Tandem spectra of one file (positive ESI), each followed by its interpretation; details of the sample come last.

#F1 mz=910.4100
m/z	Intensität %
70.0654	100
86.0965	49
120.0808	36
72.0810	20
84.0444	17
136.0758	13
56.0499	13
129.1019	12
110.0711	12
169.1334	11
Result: Fragments with one fitting formula: 169.1334 C9H17N2O+, 136.0758 C8H10NO+, 120.0808 C8H10N+, 110.0711 C5H8N3+, 86.0965 C5H12N+, 84.0444 C4H6NO+, 72.0810 C4H10N+, 70.0654 C4H8N+, 56.0499 C3H6N+. Often a marker: 120.0808 (phenylalanine immonium), 86.0965 (leucine or isoleucine immonium), 84.0444 (glutamate or glutamine fragment); isomers are possible. No formula scored well. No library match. Eluted at 331 s.

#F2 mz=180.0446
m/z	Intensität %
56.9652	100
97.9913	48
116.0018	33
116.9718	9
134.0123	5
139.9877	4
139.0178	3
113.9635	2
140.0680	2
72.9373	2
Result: Likely calcium adduct ion: CaC6H10N3O+. Eluted at 334 s.

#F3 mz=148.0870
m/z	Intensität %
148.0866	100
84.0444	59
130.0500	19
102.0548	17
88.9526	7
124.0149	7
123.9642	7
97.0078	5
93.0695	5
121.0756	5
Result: Tentative composition C8H10N3+. This ion alone may not settle the call. Eluted at 335 s.

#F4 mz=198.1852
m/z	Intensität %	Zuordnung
115.9641	100
91.0542	54	C7H7+
133.9756	37
74.0966	31	C4H12N+
74.9311	28
83.0856	23	C6H11+
163.1483	23	C12H19+
198.1854	21	C12H24NO+ precursor
100.0758	16	C5H10NO+
151.9787	15
Result: Tentative composition C12H24NO+. Eluted at 329 s.

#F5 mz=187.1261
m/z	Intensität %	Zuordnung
88.0215	100	C3H6NS+
187.1263	52	C9H19N2S+ precursor
83.0856	25	C6H11+
146.0603	21
70.0653	6	C4H8N+
154.1304	5
136.0073	5
158.1215	4
64.9553	4
Result: The ion is C9H19N2S+. A better scan would help confirm this. Eluted at 330 s.
Chance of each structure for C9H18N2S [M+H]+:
  3-cyclohexyl-1,1-dimethylthiourea, CN(C)C(=S)NC1CCCCC1: 0.34
  something else: 0.66

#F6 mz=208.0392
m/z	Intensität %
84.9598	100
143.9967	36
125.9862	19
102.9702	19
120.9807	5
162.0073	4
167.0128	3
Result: Likely calcium adduct ion: CaC7H10N3O2+. Eluted at 333 s.

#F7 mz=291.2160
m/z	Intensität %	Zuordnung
57.0339	100	C3H5O+
59.0495	27	C3H7O+
157.1223	12	C9H17O2+
99.0805	9	C6H11O+
115.0754	9	C6H11O2+
81.0699	7	C6H9+
117.0908	3
97.0650	2
101.0960	2
117.9352	1
Result: [M+H]+ of C15H30O5; a weak lead is C=CCOCC(C)OCC(C)OCC(C)OCC(C)O or something close to it. Eluted at 333 s.
Chance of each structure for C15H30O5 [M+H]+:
  C=CCOCC(C)OCC(C)OCC(C)OCC(C)O: 0.40
  2-[2-[2-(2-prop-2-enoxypropoxy)propoxy]propoxy]propan-1-ol, C=CCOC(C)COC(C)COC(C)COC(C)CO: 0.18
  something else: 0.42

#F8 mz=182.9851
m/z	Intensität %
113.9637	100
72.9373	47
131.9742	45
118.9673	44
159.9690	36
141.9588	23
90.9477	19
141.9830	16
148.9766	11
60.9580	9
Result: Likely inorganic or metal-containing ion. Eluted at 327 s.

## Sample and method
Source given for the study: food fermentation metagenome
Instrument: Q Exactive
Study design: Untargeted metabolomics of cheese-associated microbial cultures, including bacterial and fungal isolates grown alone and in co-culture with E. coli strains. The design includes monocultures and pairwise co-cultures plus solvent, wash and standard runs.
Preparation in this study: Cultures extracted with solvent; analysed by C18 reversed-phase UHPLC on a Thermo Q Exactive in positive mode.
Method: C18 RP-UHPLC positive, Q Exactive
Data set: cheese cultures - Jan 2018
Repository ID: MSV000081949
